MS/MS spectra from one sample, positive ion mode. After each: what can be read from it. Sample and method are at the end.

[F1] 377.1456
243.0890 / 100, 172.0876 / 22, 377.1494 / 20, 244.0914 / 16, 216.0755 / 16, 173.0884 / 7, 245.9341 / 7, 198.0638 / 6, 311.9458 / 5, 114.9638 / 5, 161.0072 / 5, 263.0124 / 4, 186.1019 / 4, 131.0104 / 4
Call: Tentatively Riboflavin, Cc1cc2nc3c(=O)[nH]c(=O)nc-3n(CC(O)C(O)C(O)CO)c2cc1C (C17H20N4O6, [M+H]+). Likely class: Pteridines and derivatives. This scan alone may not settle the call. Confidence 0.54. Retention 2.8 min.
Ranked candidates for C17H20N4O6 [M+H]+: Riboflavin, Cc1cc2nc3c(=O)[nH]c(=O)nc-3n(CC(O)C(O)C(O)CO)c2cc1C (54%) | Cc1ccc2c(nc3c(=O)[nH]c(=O)nc-3n2CC(O)C(O)C(O)CO)c1C (5%) | Cc1cc2nc3[nH]c(=O)n(CC(O)C(O)C(O)CO)c(=O)c3nc2cc1C (3%) | not listed (38%)

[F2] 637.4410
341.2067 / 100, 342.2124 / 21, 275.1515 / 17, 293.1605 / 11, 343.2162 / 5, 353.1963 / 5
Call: Ranked ion formulas (unconfirmed): C35H61N2O8+ (89% of fragment height). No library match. Retention 7.1 min.

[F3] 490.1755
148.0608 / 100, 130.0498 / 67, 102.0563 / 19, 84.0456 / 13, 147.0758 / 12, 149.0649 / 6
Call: Reads as magnesium adduct ion (MgC17H30N4O11+). Confidence 0.56. Retention 0.3 min.

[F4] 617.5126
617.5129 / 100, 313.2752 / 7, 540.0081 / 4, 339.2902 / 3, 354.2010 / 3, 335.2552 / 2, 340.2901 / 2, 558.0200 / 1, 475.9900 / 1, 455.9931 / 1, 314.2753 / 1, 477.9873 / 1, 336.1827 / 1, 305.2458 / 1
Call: The ion is C37H70NaO5+. This scan alone may not settle the call. Retention 8.5 min.

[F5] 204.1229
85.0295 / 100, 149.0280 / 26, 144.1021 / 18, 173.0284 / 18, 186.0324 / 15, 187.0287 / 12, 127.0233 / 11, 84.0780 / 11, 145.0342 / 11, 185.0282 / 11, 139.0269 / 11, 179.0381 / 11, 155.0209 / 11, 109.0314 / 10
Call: Losses from the precursor: C2H4O2 to 144.1021. The ion is C9H18NO4+. Much of the strong signal is not assigned to this ion. Retention 0.3 min.

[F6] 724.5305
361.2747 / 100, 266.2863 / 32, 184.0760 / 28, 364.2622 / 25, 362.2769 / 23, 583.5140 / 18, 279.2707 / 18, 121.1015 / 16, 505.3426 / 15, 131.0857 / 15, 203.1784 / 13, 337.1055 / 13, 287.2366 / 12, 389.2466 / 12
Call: Losses from the precursor: C2H8NO4P to 583.5140. Tentative composition C41H75NO7P+. Likely class: Glycerophospholipids. This scan alone may not settle the call. Confidence 0.89. Retention 9.2 min.

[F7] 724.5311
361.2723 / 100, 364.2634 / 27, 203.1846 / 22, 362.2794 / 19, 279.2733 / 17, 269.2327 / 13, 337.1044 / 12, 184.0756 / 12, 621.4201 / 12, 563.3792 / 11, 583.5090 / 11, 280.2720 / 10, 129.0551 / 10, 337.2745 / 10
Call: The ion is C41H75NO7P+. This scan alone may not settle the call. Retention 9.3 min.

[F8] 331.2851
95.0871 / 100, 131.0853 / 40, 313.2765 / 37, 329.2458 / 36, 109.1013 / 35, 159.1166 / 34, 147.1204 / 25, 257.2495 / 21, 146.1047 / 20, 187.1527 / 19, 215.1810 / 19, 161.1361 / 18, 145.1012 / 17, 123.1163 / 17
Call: Losses from the precursor: H2O to 313.2765. The ion is C19H39O4+. This scan alone may not settle the call. Much of the strong signal is not assigned to this ion. Retention 7.9 min.

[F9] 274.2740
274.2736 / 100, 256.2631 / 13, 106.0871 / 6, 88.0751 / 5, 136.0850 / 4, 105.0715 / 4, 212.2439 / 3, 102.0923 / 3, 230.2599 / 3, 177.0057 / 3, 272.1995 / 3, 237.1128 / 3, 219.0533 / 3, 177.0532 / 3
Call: Losses from the precursor: H2O to 256.2631. The ion is C16H36NO2+. Retention 5.3 min.

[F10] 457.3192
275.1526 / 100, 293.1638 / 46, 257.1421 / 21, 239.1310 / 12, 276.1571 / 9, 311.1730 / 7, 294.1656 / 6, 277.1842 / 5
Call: Ranked ion formulas (unconfirmed): C24H46N2O4P+ (62% of fragment height). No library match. Retention 7.0 min.

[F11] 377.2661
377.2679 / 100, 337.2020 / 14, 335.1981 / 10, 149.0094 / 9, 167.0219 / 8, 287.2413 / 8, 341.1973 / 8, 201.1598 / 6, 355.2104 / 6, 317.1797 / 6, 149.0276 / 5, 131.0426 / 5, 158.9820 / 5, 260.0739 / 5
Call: Tentative composition C21H38NaO4+. This ion alone may not settle the call. Retention 7.7 min.

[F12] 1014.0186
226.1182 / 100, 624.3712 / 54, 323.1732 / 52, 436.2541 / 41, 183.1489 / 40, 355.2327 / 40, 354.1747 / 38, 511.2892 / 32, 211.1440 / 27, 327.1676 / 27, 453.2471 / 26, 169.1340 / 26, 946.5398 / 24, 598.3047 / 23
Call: Small ions: 169.1340 C9H17N2O+. No formula scored well. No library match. Retention 4.8 min.

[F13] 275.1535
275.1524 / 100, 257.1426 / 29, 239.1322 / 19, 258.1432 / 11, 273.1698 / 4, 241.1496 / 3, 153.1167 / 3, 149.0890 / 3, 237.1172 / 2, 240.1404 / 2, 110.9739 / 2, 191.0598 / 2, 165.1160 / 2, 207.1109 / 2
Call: Losses from the precursor: H2O to 257.1426, 2 H2O to 239.1322. No formula scored well. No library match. Retention 6.9 min.

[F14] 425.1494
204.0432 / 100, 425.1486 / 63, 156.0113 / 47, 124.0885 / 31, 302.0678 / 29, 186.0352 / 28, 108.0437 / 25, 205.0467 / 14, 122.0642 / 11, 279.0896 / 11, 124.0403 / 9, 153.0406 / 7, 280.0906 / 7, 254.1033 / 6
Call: Fragment formulas: 302.0678 C15H12NO6+, 156.0113 C6H6NO2S+. C18H25N4O6S+; most likely C18H24N4O6S as [M+H]+. No structure assigned. Likely class: Benzene and substituted derivatives. Confidence 0.88. Retention 2.6 min.
Ranked candidates for C18H24N4O6S [M+H]+: Cc1cc(C)nc(NS(=O)(=O)c2ccc(NC3OC(C)C(O)C(O)C3O)cc2)n1 (in silico) (22%) | not listed (78%)

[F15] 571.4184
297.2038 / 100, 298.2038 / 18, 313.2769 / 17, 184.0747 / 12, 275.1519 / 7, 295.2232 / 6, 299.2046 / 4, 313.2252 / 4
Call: The ion is C30H60NaO8+. This scan alone may not settle the call. Confidence 0.96. Retention 6.4 min.

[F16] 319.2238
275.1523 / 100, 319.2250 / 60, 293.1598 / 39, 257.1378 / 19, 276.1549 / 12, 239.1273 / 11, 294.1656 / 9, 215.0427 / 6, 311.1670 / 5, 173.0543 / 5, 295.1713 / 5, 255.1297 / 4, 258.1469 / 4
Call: The ion is C18H32NaO3+. This ion alone may not settle the call. Much of the strong signal is not assigned to this ion. Retention 6.9 min.

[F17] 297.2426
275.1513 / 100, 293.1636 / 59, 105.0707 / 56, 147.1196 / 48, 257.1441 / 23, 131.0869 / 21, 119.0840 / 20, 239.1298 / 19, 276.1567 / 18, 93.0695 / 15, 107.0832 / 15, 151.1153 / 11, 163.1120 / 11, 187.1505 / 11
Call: Fragments: 131.0869 C10H11+, 105.0707 C8H9+. Tentative composition C18H33O3+. Much of the strong signal is not assigned to this ion. Retention 7.0 min.

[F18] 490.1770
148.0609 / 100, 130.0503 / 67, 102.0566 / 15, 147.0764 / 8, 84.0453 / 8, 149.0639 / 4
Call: Reads as magnesium adduct ion (MgC17H30N4O11+). Confidence 0.56. Retention 0.3 min.

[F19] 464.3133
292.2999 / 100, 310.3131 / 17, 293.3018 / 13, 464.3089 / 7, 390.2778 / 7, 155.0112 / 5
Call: Probably LPE O-18:2, C23H46NO6P, as [M+H]+. This scan alone may not settle the call. Confidence 0.71. Retention 6.8 min.

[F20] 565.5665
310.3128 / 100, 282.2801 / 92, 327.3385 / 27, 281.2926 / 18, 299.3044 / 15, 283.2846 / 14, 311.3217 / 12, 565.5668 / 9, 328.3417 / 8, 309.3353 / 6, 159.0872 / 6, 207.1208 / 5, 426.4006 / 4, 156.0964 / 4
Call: The ion is C36H73N2O2+. This scan alone may not settle the call. Retention 9.2 min.

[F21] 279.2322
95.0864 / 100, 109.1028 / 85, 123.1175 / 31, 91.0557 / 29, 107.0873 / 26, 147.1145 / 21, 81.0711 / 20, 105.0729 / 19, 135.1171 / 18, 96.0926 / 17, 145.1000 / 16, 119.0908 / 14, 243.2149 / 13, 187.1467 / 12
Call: The ion is C18H31O2+. This scan alone may not settle the call. Retention 7.7 min.

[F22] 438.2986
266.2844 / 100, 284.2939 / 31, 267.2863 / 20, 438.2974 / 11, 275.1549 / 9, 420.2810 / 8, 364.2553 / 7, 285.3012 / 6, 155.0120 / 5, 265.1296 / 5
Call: Probably LPE O-16:1, C21H44NO6P, as [M+H]+. This scan alone may not settle the call. Confidence 0.71. Retention 6.7 min.

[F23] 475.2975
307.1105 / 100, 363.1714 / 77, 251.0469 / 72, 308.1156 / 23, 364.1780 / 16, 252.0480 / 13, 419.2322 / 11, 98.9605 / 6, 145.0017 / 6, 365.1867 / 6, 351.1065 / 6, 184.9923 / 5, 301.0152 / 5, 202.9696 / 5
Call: C28H44O4P+; most likely C28H43O4P as [M+H]+. No structure assigned. Likely class: Organic phosphoric acids and derivatives. Confidence 0.88. Retention 8.2 min.
Ranked candidates for C28H43O4P [M+H]+: bis(2,4-ditert-butylphenyl) hydrogen phosphate, CC(C)(C)c1ccc(OP(=O)(O)Oc2ccc(C(C)(C)C)cc2C(C)(C)C)c(C(C)(C)C)c1 (30%) | bis(2,6-ditert-butylphenyl) hydrogen phosphate, CC(C)(C)c1cccc(C(C)(C)C)c1OP(=O)(O)Oc1c(C(C)(C)C)cccc1C(C)(C)C (7%) | CC(C)(C)CC(C)(C)c1ccc(OP(=O)(O)Oc2ccc(C(C)(C)CC(C)(C)C)cc2)cc1 (4%) | bis(3,5-ditert-butylphenyl) hydrogen phosphate, CC(C)(C)c1cc(OP(=O)(O)Oc2cc(C(C)(C)C)cc(C(C)(C)C)c2)cc(C(C)(C)C)c1 (3%) | not listed (56%)

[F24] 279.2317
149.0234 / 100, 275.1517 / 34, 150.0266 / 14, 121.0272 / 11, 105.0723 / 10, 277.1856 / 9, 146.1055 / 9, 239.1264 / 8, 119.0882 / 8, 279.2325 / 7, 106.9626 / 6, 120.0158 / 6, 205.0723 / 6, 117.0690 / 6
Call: Tentative composition C18H31O2+. Much of the strong signal is not assigned to this ion. Retention 7.0 min.

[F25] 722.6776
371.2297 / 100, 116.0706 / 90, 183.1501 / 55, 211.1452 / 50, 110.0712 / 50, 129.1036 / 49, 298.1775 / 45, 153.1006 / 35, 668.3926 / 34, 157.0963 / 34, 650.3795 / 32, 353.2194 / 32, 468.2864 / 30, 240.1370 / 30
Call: Small ions: 116.0706 C5H10NO2+, 110.0712 C5H8N3+. Commonly read as 110.0712 (histidine immonium), though other structures fit. No formula scored well. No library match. Retention 3.4 min.

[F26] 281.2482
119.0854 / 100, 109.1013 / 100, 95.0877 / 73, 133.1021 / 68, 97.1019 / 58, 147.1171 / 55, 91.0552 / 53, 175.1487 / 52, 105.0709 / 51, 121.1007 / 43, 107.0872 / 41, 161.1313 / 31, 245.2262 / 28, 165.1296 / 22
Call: The ion is C18H33O2+. This scan alone may not settle the call. Confidence 0.98. Retention 8.1 min.

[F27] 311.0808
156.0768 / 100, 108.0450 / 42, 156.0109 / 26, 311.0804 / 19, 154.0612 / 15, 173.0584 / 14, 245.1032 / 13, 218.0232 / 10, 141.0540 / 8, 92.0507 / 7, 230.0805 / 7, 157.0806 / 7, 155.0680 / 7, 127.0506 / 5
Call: Assigned ions: 156.0768 C6H10N3O2+, 108.0450 C6H6NO+. [M+H]+ of C12H14N4O4S, probably Sulfadimethoxine, COc1cc(NS(=O)(=O)c2ccc(N)cc2)nc(OC)n1. Likely class: Benzene and substituted derivatives. Confidence 0.78. Retention 3.9 min.
Ranked candidates for C12H14N4O4S [M+H]+: Sulfadimethoxine, COc1cc(NS(=O)(=O)c2ccc(N)cc2)nc(OC)n1 (78%) | sulphamoprine, COc1cc(OC)nc(NS(=O)(=O)c2ccc(N)cc2)n1 (9%) | Sulfadoxine, COc1ncnc(NS(=O)(=O)c2ccc(N)cc2)c1OC (5%) | not listed (8%)

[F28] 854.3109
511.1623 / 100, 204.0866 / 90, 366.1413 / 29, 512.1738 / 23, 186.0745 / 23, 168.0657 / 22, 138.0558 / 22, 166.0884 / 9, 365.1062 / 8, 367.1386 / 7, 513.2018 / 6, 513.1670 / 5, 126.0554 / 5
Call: The ion is C32H56NO25+. Likely class: Organooxygen compounds. This scan alone may not settle the call. Confidence 0.92. Retention 0.5 min.

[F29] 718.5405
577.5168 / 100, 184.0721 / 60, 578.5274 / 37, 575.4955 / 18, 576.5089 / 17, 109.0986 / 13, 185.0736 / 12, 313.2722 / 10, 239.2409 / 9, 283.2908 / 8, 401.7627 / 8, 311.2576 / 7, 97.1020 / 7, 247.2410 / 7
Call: The ion is C39H77NO8P+. Retention 8.9 min.

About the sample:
Species: Homo sapiens
Acquired on: maXis
Material: breast milk
Clinical group: healthy
Extract: methanol-water (4:1)
Method: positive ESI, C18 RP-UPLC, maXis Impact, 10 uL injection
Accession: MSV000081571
